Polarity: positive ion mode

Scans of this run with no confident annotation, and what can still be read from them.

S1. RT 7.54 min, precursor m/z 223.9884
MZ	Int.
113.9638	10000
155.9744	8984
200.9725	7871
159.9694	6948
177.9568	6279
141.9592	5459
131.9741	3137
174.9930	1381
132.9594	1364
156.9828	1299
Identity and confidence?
Likely inorganic or metal-containing ion.

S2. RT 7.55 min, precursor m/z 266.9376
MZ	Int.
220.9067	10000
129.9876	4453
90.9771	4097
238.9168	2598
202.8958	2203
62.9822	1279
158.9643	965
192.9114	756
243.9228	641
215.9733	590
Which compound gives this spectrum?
Likely inorganic or metal-containing ion.

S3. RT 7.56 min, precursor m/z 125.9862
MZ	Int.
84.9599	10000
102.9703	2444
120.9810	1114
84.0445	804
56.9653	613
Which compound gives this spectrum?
Likely calcium adduct ion: CaC3H4NO2+.

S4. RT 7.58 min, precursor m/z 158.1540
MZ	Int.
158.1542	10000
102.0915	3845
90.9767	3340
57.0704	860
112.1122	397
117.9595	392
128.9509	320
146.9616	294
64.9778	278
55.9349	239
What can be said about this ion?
Ion C9H20NO+, likely [M+H]+ of C9H19NO; structure open.
Annotated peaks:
158.1542 = C9H20NO+ precursor
112.1122 = C7H14N+ (loss of C2H6O)
102.0915 = C5H12NO+ (loss of C4H8)
57.0704 = C4H9+

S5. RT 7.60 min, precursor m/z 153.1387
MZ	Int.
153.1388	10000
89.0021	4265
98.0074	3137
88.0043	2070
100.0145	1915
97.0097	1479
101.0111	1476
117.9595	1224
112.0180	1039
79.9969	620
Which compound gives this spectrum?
Ion formula C9H17N2+; adduct and structure open. This ion alone may not settle the call. Some main peaks are unassigned, so the spectrum may be mixed.

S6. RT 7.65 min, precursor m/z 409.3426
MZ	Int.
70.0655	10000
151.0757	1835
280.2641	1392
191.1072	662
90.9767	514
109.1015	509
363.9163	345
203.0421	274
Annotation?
Ion formula probably C24H45N2O3+. Class: Carboxylic acids and derivatives.
Annotated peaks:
280.2641 = C18H34NO+
191.1072 = C12H15O2+
151.0757 = C9H11O2+
109.1015 = C8H13+
70.0655 = C4H8N+

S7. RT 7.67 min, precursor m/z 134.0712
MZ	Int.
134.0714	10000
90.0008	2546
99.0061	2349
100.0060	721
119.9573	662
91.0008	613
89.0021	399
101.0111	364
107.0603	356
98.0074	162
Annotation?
Ion formula probably C7H8N3+. May be an in-source fragment.

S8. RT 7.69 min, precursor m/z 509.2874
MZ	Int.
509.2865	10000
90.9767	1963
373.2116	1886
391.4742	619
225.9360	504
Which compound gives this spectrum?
Ion formula C29H42NaO6+; adduct and structure open. This ion alone may not settle the call.
